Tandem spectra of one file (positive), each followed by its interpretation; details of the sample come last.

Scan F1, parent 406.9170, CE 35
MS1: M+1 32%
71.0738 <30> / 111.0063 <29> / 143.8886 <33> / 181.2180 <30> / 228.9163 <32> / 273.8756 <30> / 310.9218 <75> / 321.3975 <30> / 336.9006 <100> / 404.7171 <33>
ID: Likely inorganic or metal-containing ion. Confidence 0.65. Retention time: 23.4 min.

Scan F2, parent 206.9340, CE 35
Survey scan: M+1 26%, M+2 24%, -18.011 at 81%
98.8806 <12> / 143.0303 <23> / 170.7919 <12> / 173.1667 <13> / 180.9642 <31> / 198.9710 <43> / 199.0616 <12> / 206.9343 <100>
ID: Likely inorganic or metal-containing ion. Confidence 0.65. Retention time: 20.5 min.

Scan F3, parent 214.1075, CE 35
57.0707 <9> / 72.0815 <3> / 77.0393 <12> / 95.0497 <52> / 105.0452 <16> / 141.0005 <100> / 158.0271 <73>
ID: Best ion formula, uncertain: C10H16NO4+. This spectrum alone may not be enough to confirm it. Much of the strong signal is not assigned to this ion. The spectrum may be mixed. Retention time: 24.5 min.

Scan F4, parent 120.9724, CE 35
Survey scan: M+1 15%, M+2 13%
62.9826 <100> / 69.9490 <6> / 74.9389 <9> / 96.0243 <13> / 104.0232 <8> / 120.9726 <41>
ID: Likely inorganic or metal-containing ion. Confidence 0.65. Retention time: 24.0 min.

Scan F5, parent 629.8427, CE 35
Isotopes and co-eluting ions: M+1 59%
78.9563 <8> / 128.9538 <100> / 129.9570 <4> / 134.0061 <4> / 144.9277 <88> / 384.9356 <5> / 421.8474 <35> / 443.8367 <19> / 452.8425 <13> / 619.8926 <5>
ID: Likely inorganic or metal-containing ion. Confidence 0.80. Retention time: 24.9 min.

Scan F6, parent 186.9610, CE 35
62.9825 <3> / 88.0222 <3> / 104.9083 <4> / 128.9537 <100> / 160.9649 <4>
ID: Likely inorganic or metal-containing ion. Confidence 0.80. The spectrum may be mixed. Retention time: 22.7 min.

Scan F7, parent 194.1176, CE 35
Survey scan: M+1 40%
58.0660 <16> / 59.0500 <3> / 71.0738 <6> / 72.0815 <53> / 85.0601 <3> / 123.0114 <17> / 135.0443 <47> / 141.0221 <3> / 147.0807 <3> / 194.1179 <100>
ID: Losses from the precursor: C3H9N to 135.0443. Small ions: 72.0815 C4H10N+. No formula scored well. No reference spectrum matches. Retention time: 23.9 min.

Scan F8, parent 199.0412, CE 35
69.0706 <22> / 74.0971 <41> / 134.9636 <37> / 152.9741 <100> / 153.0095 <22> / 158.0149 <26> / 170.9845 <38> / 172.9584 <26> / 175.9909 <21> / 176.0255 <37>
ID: Small ions: 69.0706 C5H9+. No formula scored well. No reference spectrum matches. The spectrum may be mixed. Retention time: 20.2 min.

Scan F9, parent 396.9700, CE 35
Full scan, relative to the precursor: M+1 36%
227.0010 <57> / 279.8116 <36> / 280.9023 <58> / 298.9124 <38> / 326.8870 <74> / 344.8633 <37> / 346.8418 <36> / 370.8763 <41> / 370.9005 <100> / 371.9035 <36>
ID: Likely inorganic or metal-containing ion. Confidence 0.65. Retention time: 23.3 min.

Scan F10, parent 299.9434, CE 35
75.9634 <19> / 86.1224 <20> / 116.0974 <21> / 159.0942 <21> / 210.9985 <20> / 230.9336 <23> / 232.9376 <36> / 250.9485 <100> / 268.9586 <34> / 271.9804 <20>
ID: Likely inorganic or metal-containing ion. Confidence 0.65. Retention time: 19.6 min.

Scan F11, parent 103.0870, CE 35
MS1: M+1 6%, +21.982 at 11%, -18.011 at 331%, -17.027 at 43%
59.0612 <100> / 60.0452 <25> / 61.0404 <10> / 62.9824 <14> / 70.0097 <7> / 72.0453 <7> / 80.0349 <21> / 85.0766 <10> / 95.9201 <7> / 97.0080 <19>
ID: C4H11N2O+; most likely C4H10N2O as [M+H]+. No structure assigned. Confidence 0.85. Retention time: 23.9 min.
Chance of each structure for C4H10N2O [M+H]+: 0.08 2,5-dimethyl-1,3,4-oxadiazolidine, CC1NNC(C)O1; 0.03 3,5-dimethyl-1,2,4-oxadiazolidine, CC1NOC(C)N1; 0.89 something else
Assigned peaks: m/z 59.0612 C2H7N2+; m/z 60.0452 C2H6NO+; m/z 72.0453 C3H6NO+; m/z 85.0766 C4H9N2+

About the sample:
Instrument: Q Exactive
Preparation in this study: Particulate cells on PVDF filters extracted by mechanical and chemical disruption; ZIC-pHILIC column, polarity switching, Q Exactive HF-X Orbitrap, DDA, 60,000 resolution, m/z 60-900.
Run type: pooled QC
Method: HILIC positive mode DDA
Sample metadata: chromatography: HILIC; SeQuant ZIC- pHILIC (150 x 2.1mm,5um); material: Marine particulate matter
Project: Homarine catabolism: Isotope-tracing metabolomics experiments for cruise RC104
